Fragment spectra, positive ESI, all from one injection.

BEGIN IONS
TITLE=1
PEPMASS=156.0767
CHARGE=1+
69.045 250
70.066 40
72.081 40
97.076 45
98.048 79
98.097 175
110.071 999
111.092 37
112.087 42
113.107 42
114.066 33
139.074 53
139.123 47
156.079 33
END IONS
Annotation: [M+H]+ of C6H9N3O2, probably histidine, NC(Cc1c[nH]cn1)C(=O)O. Retention time: 10.0 min.
Structure candidates for C6H9N3O2 [M+H]+, most likely first: histidine, NC(Cc1c[nH]cn1)C(=O)O, p=76%; not listed, p=24%
Fragment ions: m/z 69.045 C3H5N2+ loss of C3H5NO2; m/z 72.081 C4H10N+ loss of C2N2O2; m/z 97.076 C5H9N2+ loss of CHNO2; m/z 110.071 C5H8N3+ histidine immonium; m/z 112.087 C5H10N3+ loss of CO2

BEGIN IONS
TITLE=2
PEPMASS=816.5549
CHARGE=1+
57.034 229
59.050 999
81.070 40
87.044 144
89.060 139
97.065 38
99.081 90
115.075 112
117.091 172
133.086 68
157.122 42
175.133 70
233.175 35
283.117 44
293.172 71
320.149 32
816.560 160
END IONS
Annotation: Low-mass fragments fit 117.091 C6H13O2+, 115.075 C6H11O2+, 99.081 C6H11O+, 89.060 C4H9O2+, 87.044 C4H7O2+, 59.050 C3H7O+, 57.034 C3H5O+. Retention time: 10.0 min.

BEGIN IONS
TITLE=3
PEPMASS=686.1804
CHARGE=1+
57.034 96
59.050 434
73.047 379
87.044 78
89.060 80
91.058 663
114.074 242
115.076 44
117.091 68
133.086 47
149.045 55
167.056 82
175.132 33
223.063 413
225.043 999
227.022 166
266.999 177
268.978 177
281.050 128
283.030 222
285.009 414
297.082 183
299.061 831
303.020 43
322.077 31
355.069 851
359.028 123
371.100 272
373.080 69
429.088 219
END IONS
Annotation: Low-mass fragments fit 117.091 C6H13O2+, 89.060 C4H9O2+, 87.044 C4H7O2+, 59.050 C3H7O+, 57.034 C3H5O+. Retention time: 10.1 min.

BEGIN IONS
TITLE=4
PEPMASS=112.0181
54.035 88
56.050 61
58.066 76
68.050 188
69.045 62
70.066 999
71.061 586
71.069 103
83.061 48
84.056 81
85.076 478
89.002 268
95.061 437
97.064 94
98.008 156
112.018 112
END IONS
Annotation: No confident match or formula. Retention time: 10.1 min.

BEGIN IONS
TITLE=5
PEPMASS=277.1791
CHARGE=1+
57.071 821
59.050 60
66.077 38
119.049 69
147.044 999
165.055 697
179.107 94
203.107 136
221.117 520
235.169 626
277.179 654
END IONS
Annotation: Tentatively 3,5-Di-tert-butyl-4-hydroxycinnamic acid, (E)-, CC(C)(C)c1cc(C=CC(=O)O)cc(C(C)(C)C)c1O (C17H24O3, [M+H]+). Class: Cinnamic acids and derivatives. Retention time: 10.1 min.
Structure candidates for C17H24O3 [M+H]+, most likely first: 3,5-Di-tert-butyl-4-hydroxycinnamic acid, (E)-, CC(C)(C)c1cc(C=CC(=O)O)cc(C(C)(C)C)c1O, p=69%; 6,8-ditert-butyl-2-hydroxy-2,3-dihydrochromen-4-one, CC(C)(C)c1cc2c(c(C(C)(C)C)c1)OC(O)CC2=O, p=4%; not listed, p=27%
Fragment ions: m/z 57.071 C4H9+; m/z 59.050 C3H7O+; m/z 119.049 C8H7O+; m/z 147.044 C9H7O2+; m/z 165.055 C9H9O3+; m/z 179.107 C11H15O2+ loss of C6H10O; m/z 203.107 C13H15O2+ loss of C4H10O; m/z 221.117 C13H17O3+ loss of C4H8; m/z 235.169 C15H23O2+ loss of C2H2O; m/z 277.179 precursor

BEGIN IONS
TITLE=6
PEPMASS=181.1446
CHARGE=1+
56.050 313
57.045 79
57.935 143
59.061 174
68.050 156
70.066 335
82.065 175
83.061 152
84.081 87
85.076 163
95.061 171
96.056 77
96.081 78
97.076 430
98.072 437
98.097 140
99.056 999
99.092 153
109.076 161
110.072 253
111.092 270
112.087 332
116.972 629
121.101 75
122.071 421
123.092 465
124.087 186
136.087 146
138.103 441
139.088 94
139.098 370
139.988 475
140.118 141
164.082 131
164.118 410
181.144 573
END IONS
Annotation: Best ion formula, uncertain: C9H17N4+. Retention time: 10.2 min.
Fragment ions: m/z 56.050 C3H6N+; m/z 57.045 C2H5N2+; m/z 59.061 C2H7N2+; m/z 68.050 C4H6N+; m/z 70.066 C4H8N+; m/z 82.065 C5H8N+ loss of C4H9N3; m/z 83.061 C4H7N2+ loss of C5H10N2; m/z 84.081 C5H10N+ loss of C4H7N3; m/z 85.076 C4H9N2+ loss of C5H8N2; m/z 95.061 C5H7N2+ loss of C4H10N2; m/z 96.056 C4H6N3+ loss of C5H11N; m/z 96.081 C6H10N+ loss of C3H7N3; m/z 97.076 C5H9N2+ loss of C4H8N2; m/z 98.072 C4H8N3+ loss of C5H9N; m/z 98.097 C6H12N+ loss of C3H5N3; m/z 99.092 C5H11N2+ loss of C4H6N2; m/z 109.076 C6H9N2+ loss of C3H8N2; m/z 110.072 C5H8N3+ loss of C4H9N; m/z 111.092 C6H11N2+ loss of C3H6N2; m/z 112.087 C5H10N3+ loss of C4H7N; m/z 122.071 C6H8N3+ loss of C3H9N; m/z 123.092 C7H11N2+ loss of C2H6N2; m/z 124.087 C6H10N3+ loss of C3H7N; m/z 136.087 C7H10N3+ loss of C2H7N; m/z 138.103 C7H12N3+ loss of C2H5N; m/z 139.098 C6H11N4+ loss of C3H6; m/z 140.118 C7H14N3+ loss of C2H3N; m/z 164.118 C9H14N3+ loss of NH3; m/z 181.144 precursor

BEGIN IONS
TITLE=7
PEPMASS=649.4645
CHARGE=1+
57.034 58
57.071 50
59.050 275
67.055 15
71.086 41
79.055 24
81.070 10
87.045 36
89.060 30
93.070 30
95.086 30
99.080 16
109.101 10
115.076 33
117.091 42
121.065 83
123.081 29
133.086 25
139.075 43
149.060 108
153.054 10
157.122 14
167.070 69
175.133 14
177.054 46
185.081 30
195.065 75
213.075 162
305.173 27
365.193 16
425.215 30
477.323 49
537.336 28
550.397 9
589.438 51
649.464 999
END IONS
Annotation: Formula candidates: C36H66NaO8+ (91% of fragment height). Low-mass fragments fit 133.086 C6H13O3+, 123.081 C8H11O+, 121.065 C8H9O+, 117.091 C6H13O2+, 115.076 C6H11O2+, 99.080 C6H11O+, 95.086 C7H11+, 93.070 C7H9+, 89.060 C4H9O2+, 87.045 C4H7O2+, 79.055 C6H7+, 71.086 C5H11+, 67.055 C5H7+, 59.050 C3H7O+, 57.071 C4H9+, 57.034 C3H5O+. Retention time: 10.2 min.

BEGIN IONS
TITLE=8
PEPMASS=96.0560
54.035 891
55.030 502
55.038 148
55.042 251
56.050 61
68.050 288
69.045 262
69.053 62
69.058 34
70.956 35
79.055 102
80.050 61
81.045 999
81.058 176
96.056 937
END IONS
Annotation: Best ion formula, uncertain: C4H6N3+. Retention time: 10.2 min.
Structure candidates for C4H5N3 [M+H]+, most likely first: 2-aminopyrimidine, Nc1ncccn1, p=14%; not listed, p=86%
Fragment ions: m/z 54.035 C3H4N+ loss of CH2N2; m/z 55.030 C2H3N2+ loss of C2H3N; m/z 56.050 C3H6N+ loss of CN2; m/z 69.045 C3H5N2+ loss of HCN; m/z 96.056 precursor

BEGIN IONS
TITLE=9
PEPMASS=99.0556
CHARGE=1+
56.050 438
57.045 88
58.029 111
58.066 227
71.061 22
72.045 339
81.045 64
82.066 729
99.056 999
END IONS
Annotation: C4H7N2O+; most likely C4H6N2O as [M+H]+. No structure assigned. Retention time: 10.2 min.
Fragment ions: m/z 56.050 C3H6N+ loss of HNCO; m/z 57.045 C2H5N2+ loss of C2H2O; m/z 58.029 C2H4NO+ loss of C2H3N; m/z 72.045 C3H6NO+ loss of HCN; m/z 81.045 C4H5N2+ loss of H2O; m/z 99.056 precursor

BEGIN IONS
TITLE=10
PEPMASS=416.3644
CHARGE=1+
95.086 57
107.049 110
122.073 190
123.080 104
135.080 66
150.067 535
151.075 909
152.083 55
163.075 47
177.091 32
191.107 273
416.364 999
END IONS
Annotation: Low-mass fragments fit 135.080 C9H11O+, 123.080 C8H11O+, 107.049 C7H7O+, 95.086 C7H11+. Retention time: 10.2 min.

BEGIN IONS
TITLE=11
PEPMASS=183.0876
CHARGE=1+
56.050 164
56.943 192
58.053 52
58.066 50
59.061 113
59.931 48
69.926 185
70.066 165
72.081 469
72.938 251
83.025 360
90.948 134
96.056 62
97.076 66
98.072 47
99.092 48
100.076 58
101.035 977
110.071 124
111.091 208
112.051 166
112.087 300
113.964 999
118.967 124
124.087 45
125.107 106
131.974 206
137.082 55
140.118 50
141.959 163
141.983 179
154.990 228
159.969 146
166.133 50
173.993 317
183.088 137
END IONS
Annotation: Low-mass fragments fit 137.082 C6H9N4+, 112.087 C5H10N3+, 112.051 C4H6N3O+, 111.091 C6H11N2+, 110.071 C5H8N3+, 101.035 C3H5N2O2+, 100.076 C5H10NO+, 97.076 C5H9N2+, 83.025 C3H3N2O+, 72.081 C4H10N+, 70.066 C4H8N+, 59.061 C2H7N2+, 56.050 C3H6N+. Retention time: 10.2 min.

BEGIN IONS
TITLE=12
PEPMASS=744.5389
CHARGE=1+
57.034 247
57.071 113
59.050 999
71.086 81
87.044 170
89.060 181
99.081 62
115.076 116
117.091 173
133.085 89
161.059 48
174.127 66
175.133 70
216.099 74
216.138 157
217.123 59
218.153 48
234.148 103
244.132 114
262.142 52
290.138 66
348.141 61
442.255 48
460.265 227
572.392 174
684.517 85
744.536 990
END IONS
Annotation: Low-mass fragments fit 174.127 C12H16N+, 117.091 C6H13O2+, 115.076 C6H11O2+, 99.081 C6H11O+, 89.060 C4H9O2+, 87.044 C4H7O2+, 71.086 C5H11+, 59.050 C3H7O+, 57.034 C3H5O+. Retention time: 10.3 min.

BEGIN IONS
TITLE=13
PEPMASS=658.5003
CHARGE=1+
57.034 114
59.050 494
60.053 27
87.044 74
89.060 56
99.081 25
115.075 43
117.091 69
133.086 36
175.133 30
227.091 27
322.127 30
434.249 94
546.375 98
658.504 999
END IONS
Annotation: Low-mass fragments fit 133.086 C6H13O3+, 117.091 C6H13O2+, 115.075 C6H11O2+, 99.081 C6H11O+, 89.060 C4H9O2+, 87.044 C4H7O2+, 59.050 C3H7O+, 57.034 C3H5O+. Retention time: 10.3 min.

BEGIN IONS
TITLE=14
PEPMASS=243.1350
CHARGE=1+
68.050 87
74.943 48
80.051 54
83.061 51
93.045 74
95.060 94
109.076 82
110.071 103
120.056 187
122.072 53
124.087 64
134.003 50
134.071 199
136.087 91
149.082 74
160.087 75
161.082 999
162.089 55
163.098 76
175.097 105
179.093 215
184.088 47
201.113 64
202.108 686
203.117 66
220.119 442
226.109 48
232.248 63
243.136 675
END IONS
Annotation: Low-mass fragments fit 163.098 C8H11N4+, 161.082 C8H9N4+, 160.087 C9H10N3+, 149.082 C7H9N4+, 134.071 C7H8N3+, 122.072 C6H8N3+, 120.056 C6H6N3+, 110.071 C5H8N3+, 109.076 C6H9N2+, 95.060 C5H7N2+, 93.045 C5H5N2+, 83.061 C4H7N2+, 68.050 C4H6N+. Retention time: 10.4 min.

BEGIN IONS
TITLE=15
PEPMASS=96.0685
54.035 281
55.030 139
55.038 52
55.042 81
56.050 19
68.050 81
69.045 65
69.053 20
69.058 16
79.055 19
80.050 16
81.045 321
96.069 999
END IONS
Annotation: Low-mass fragments fit 81.045 C4H5N2+, 80.050 C5H6N+, 69.045 C3H5N2+, 68.050 C4H6N+, 56.050 C3H6N+, 55.030 C2H3N2+, 54.035 C3H4N+. Retention time: 10.4 min.

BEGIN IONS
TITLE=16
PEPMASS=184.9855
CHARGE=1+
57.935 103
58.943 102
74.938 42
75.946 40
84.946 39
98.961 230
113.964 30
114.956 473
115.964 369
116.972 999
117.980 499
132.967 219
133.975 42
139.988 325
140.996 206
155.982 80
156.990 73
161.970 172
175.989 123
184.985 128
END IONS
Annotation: Reads as inorganic or metal-containing ion. Retention time: 10.4 min.

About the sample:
MS platform: Q Exactive Plus
Setting: city: Ladera Ranch
Extract: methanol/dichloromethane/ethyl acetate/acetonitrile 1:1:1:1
State: CA
Material: backyard soil
Method: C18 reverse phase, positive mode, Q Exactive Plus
Project: Universtiy of Oklahoma USA soils 2019
